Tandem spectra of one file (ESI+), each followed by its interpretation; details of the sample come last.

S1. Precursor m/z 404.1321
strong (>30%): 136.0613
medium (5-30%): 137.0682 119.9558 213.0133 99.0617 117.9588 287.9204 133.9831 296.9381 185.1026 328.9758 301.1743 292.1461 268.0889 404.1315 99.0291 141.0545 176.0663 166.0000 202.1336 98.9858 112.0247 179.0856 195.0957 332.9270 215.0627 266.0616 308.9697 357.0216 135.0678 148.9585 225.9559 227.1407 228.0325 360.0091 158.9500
C14H23N5O7P+; most likely C14H22N5O7P as [M+H]+. No structure assigned. This scan alone may not settle the call. Estimated probability 0.72. RT = 14.5 min.
Annotated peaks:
  m/z 176.0663 C5H10N3O4+
  m/z 185.1026 C7H13N4O2+
  m/z 404.1315 precursor
Candidates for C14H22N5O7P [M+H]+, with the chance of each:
  15% B-Factor, CCCCOP(=O)(O)OC1C(CO)OC(n2cnc3c(N)ncnc32)C1O
  10% CCOP(=O)(OCC)OCC1OC(n2cnc3c(N)ncnc32)C(O)C1O
  6% CCCCOP(=O)(O)OCC1OC(n2cnc3c(N)ncnc32)C(O)C1O
  69% other

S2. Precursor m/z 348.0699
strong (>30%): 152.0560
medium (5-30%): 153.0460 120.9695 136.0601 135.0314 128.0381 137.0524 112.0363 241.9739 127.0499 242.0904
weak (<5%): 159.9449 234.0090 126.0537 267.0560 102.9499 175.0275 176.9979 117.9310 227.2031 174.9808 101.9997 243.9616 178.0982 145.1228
Composition C10H15N5O7P+; not identified further. RT = 17.2 min

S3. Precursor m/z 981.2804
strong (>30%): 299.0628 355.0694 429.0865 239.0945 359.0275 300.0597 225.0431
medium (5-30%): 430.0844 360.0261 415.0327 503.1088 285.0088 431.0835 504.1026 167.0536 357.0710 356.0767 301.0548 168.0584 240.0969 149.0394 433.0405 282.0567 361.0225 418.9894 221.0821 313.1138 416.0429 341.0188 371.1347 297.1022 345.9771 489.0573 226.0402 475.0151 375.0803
Likely siloxane background ion. Estimated probability 0.95. RT = 13.7 min

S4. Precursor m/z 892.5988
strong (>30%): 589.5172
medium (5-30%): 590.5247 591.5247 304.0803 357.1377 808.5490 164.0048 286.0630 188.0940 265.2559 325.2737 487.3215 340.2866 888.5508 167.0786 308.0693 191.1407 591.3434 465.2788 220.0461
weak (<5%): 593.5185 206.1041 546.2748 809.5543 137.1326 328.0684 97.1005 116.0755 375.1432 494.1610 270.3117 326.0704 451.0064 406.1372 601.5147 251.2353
Ion formula probably C46H87NO13P+. This scan alone may not settle the call. Estimated probability 0.67. RT = 19.8 min.
Annotated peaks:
  m/z 97.1005 C7H13+
  m/z 137.1326 C10H17+
  m/z 188.0940 C8H14NO4+
  m/z 206.1041 C8H16NO5+
  m/z 220.0461 C7H10NO7+
  m/z 251.2353 C17H31O+
  m/z 325.2737 C20H37O3+
  m/z 328.0684 C13H14NO9+
  m/z 340.2866 C20H38NO3+
  m/z 590.5247 C34H73NO4P+
  m/z 593.5185 C37H69O5+
  m/z 809.5543 C42H82O12P+ (loss of C4H5NO)

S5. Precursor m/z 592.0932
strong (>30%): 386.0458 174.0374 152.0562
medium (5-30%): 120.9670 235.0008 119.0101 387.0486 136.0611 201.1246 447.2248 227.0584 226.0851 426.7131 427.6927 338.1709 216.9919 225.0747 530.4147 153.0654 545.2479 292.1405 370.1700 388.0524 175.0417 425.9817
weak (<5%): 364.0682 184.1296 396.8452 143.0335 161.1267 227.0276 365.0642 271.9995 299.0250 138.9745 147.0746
Tentative formulas, best first: C17H28N3O16P2+ (83% of fragment height). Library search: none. RT = 16.6 min

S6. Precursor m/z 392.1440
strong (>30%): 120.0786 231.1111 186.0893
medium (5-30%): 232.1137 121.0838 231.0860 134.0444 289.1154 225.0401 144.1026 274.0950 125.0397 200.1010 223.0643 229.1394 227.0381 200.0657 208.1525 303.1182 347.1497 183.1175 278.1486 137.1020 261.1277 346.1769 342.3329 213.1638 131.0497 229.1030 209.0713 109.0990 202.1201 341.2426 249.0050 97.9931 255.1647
Tentative formulas, best first: C18H22N3O7+ (100% of fragment height). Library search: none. RT = 11.0 min

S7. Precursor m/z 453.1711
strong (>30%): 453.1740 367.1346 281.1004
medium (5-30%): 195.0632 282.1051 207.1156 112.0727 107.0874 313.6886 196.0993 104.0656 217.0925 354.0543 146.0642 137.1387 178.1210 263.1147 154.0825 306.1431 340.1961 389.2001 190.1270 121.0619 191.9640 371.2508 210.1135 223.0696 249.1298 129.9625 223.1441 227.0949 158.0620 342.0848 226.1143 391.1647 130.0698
Tentative formulas, best first: C22H30KN4O2S+ (91% of fragment height). If right, neutral C22H30N4O2S, [M+K]+. Assuming C22H30KN4O2S+: fragment formulas: 389.2001 C20H29N4O2S+, 263.1147 C12H20KN2O2+, 195.0632 C6H12KN4O+, 191.9640 C5H3KN3OS+, 190.1270 C9H20NOS+, 146.0642 C6H12NOS+, 130.0698 C6H12NS+, 107.0874 C8H11+. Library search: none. RT = 10.7 min

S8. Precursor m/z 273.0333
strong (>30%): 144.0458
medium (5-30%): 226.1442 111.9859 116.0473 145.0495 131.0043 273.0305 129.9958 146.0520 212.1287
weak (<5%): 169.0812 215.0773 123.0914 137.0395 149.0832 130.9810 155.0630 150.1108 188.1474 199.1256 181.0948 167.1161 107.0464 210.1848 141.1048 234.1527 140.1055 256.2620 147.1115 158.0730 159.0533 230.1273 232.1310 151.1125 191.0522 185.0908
Ion formula probably C13H9N2O3S+. Estimated probability 0.57. RT = 12.6 min.
Annotated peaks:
  m/z 111.9859 C4H2NOS+
  m/z 129.9958 C4H4NO2S+
  m/z 144.0458 C9H6NO+
  m/z 273.0305 precursor
Candidates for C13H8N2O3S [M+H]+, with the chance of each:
  45% Indolokine A5, O=C(O)c1csc(C(=O)c2c[nH]c3ccccc23)n1
  55% other

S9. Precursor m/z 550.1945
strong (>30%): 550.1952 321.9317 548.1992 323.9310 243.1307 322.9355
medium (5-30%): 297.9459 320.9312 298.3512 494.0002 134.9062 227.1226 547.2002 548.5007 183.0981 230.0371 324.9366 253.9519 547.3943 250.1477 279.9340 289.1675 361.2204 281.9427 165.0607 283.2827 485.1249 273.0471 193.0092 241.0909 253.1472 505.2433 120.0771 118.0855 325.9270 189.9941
Low-mass fragments fit 118.0855 C5H12NO2+. Formula: undetermined. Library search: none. RT = 11.5 min

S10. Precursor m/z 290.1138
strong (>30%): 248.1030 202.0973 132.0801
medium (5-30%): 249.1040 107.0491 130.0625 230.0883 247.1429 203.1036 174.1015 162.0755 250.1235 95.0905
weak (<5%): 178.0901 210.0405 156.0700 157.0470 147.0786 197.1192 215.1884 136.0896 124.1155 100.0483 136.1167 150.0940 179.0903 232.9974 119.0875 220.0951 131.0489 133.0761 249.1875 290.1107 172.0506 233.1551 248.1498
Ion formula probably C14H16N3O4+. Estimated probability 0.57. RT = 11.1 min.
Annotated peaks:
  m/z 107.0491 C7H7O+
  m/z 132.0801 C9H10N+
  m/z 162.0755 C6H12NO4+
  m/z 174.1015 C10H12N3+
  m/z 202.0973 C11H12N3O+ (loss of C3H4O3)
  m/z 248.1030 C12H14N3O3+ (loss of C2H2O)
  m/z 290.1107 precursor

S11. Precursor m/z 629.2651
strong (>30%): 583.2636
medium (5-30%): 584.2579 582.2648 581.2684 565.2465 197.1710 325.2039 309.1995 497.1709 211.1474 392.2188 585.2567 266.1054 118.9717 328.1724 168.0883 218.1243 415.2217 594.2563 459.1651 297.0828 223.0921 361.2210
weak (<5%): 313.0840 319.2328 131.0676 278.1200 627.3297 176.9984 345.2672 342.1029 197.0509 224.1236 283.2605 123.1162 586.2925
Mass differences fit CH2O2 to 583.2636, CH2O2 + H2O to 565.2465. Formula: undetermined. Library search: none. RT = 10.8 min

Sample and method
Study organism: Colostethus panamansis
Acquired on: maXis
Study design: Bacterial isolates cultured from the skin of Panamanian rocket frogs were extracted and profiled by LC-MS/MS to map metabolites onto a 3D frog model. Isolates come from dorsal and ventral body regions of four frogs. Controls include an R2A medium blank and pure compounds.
Extract: ethyl acetate
Medium: R2A broth
Setting: dorsal skin
Dataset: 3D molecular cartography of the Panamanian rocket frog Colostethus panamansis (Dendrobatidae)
Tags: Colostethus panamansis, 3D molecular cartography, skin-associated bacteria
